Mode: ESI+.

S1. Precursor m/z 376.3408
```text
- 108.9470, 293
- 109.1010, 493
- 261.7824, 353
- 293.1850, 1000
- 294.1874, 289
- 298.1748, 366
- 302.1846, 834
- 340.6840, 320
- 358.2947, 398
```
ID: Ion formula probably C21H46NO4+. A better scan would help confirm this. Eluted at 30.6 min.

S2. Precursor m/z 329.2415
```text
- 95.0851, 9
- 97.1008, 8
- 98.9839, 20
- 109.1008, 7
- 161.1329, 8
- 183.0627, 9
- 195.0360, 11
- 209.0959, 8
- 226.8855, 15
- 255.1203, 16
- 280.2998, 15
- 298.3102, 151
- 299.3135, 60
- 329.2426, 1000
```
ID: Fragments with one fitting formula: 97.1008 C7H13+, 95.0851 C7H11+. No confident formula. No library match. Eluted at 30.9 min.

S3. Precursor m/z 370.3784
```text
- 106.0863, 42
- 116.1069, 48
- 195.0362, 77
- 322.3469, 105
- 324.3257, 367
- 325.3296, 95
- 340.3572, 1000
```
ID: Candidate ion formulas, none certain: C22H48N3O+ 0.24. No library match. Eluted at 31.0 min.

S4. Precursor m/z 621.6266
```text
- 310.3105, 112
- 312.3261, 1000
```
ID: Candidate ion formulas, none certain: C40H81N2O2+ 0.66. Top candidate: [M+H]+ of C40H80N2O2. Assuming C40H81N2O2+: assigned ions: 312.3261 C20H42NO+, 310.3105 C20H40NO+. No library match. Eluted at 31.1 min.

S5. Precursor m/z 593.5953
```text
- 95.0859, 72 <C7H11+>
- 97.1009, 96 <C7H13+>
- 120.8425, 62
- 133.0856, 64
- 203.0685, 242
- 251.1629, 54
- 282.2783, 108 <C18H36NO+>
- 284.2953, 261 <C18H38NO+>
- 310.3099, 108 <C20H40NO+>
- 312.3260, 1000 <C20H42NO+>
- 327.1023, 56
```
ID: Ion formula probably C38H77N2O2+. Eluted at 31.1 min.
Structure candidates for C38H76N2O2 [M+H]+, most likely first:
  CCCCCCCCCCCCCCCCCC(=O)NCCNC(=O)CCCCCCCCCCCCCCCCC: 27%
  something else: 73%

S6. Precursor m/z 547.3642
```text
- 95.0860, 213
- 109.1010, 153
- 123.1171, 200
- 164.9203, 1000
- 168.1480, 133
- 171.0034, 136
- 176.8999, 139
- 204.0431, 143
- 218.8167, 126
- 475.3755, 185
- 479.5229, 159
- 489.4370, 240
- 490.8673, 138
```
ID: Fragments with one fitting formula: 123.1171 C9H15+, 109.1010 C8H13+, 95.0860 C7H11+. No confident formula. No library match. Eluted at 31.3 min.

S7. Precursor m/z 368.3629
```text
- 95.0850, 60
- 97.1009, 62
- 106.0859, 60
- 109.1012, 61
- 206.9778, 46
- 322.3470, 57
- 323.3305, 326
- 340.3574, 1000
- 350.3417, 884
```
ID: Fragments with one fitting formula: 109.1012 C8H13+, 106.0859 C4H12NO2+, 97.1009 C7H13+, 95.0850 C7H11+. No confident formula. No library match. Eluted at 31.4 min.

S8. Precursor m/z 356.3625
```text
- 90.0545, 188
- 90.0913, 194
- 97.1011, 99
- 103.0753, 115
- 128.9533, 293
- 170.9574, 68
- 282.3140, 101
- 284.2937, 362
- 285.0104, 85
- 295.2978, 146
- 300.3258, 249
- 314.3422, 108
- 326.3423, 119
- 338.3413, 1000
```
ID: Fragments with one fitting formula: 103.0753 C5H11O2+, 97.1011 C7H13+, 90.0913 C4H12NO+, 90.0545 C3H8NO2+. No confident formula. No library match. Eluted at 31.8 min.

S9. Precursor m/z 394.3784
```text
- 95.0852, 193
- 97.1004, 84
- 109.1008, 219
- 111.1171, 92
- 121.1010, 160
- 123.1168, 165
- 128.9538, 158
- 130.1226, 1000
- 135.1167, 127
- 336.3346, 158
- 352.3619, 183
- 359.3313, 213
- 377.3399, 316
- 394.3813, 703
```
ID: Fragments with one fitting formula: 135.1167 C10H15+, 130.1226 C7H16NO+, 123.1168 C9H15+, 121.1010 C9H13+, 111.1171 C8H15+, 109.1008 C8H13+, 95.0852 C7H11+. Candidate ion formulas, none certain: C24H48N3O+ 0.14. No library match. Eluted at 31.8 min.

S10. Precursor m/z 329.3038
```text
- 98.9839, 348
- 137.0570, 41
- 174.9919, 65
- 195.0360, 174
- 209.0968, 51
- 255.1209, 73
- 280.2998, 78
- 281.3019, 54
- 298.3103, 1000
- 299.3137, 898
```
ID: Ion formula C20H41O3+; adduct and structure open. A better scan would help confirm this. Eluted at 31.9 min.

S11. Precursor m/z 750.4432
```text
- 152.0066, 31 <C3H3N3NaO3+>
- 184.0730, 12 <C10H11NNaO+>
- 185.0937, 14 <C11H14NaO+>
- 219.1744, 60 <C15H23O+>
- 241.1560, 18 <C15H22NaO+>
- 314.1111, 175 <C14H17N3NaO4+>
- 370.1735, 72 <C18H25N3NaO4+>
- 532.2781, 188 <C29H39N3NaO5+>
- 588.3406, 15
- 750.4437, 1000 <precursor>
```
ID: C44H61N3NaO6+; most likely C44H61N3O6 as [M+Na]+. No structure assigned. Eluted at 32.0 min.
Structure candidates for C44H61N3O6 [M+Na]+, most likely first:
  CC(C)(C)c1cc(Cn2c(=O)n(Cc3cc(C(C)(C)C)c(O)c(C(C)(C)C)c3)c(=O)n(Cc3cc(C(C)(C)C)c(O)c(C(C)(C)C)c3)c2=O)ccc1O: 24%
  CCCCc1cc(O)ccc1Cn1c(=O)n(Cc2cc(CCCC)c(O)c(CCCC)c2)c(=O)n(Cc2cc(CCCC)c(O)c(CCCC)c2)c1=O: 3%
  something else: 73%

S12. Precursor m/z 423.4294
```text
- 95.0853, 66 <C7H11+>
- 98.0961, 121 <C6H12N+>
- 99.0914, 1000 <C5H11N2+>
- 109.1010, 52 <C8H13+>
- 112.0754, 56 <C6H10NO+>
- 123.1167, 239 <C9H15+>
- 124.1120, 56 <C8H14N+>
- 140.1434, 681 <C9H18N+>
- 155.1543, 72 <C9H19N2+>
- 169.1334, 60 <C9H17N2O+>
- 284.2948, 51 <C18H38NO+>
- 350.3418, 73 <C23H44NO+ (C4H11N lost)>
- 423.4306, 322 <precursor>
```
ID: Tentatively N-(2,2,6,6-tetramethylpiperidin-4-yl)octadecanamide, CCCCCCCCCCCCCCCCCC(=O)NC1CC(C)(C)NC(C)(C)C1 or a related isomer (C27H54N2O, [M+H]+). Eluted at 32.1 min.
Structure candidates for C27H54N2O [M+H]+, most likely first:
  N-(2,2,6,6-tetramethylpiperidin-4-yl)octadecanamide, CCCCCCCCCCCCCCCCCC(=O)NC1CC(C)(C)NC(C)(C)C1: 65%
  something else: 35%

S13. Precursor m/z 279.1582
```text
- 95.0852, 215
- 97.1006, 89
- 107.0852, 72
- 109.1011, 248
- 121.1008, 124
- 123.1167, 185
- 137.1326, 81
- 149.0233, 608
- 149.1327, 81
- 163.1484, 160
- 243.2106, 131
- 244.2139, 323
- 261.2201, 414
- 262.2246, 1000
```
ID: C16H23O4+; most likely C16H22O4 as [M+H]+. No structure assigned. Eluted at 32.3 min.

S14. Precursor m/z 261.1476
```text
- 93.0698, 139 <C7H9+>
- 95.0856, 240 <C7H11+>
- 107.0852, 226 <C8H11+>
- 109.1012, 140 <C8H13+>
- 121.1012, 440 <C9H13+>
- 135.0804, 692 <C9H11O+>
- 135.1167, 648 <C10H15+>
- 145.1019, 193 <C11H13+>
- 149.1325, 520 <C11H17+>
- 159.1163, 127 <C12H15+>
- 163.1480, 405 <C12H19+ (C4H2O3 lost)>
- 173.1325, 183 <C13H17+ (C3H4O3 lost)>
- 177.1639, 165 <C13H21+ (C3O3 lost)>
- 243.2105, 1000
```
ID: Ion formula probably C16H21O3+. Eluted at 32.4 min.

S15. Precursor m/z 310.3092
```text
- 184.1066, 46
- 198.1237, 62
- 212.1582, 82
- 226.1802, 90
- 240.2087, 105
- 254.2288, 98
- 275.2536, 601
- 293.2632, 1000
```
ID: Ion formula probably C20H40NO+. A better scan would help confirm this. Much of the strong signal is not assigned to this ion. Eluted at 32.5 min.

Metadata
Species: Homo sapiens
MS platform: LTQ Orbitrap Velos
Study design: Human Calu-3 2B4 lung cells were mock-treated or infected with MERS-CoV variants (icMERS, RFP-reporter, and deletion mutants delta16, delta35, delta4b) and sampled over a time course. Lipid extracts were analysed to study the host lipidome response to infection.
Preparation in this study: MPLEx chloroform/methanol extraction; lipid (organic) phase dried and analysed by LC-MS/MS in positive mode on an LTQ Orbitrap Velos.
Sample: method: lipidomics, positive mode; treatment: MERS-CoV expressing RFP infection; time: 18 hours; material: Calu-3 2B4 cells
Dataset: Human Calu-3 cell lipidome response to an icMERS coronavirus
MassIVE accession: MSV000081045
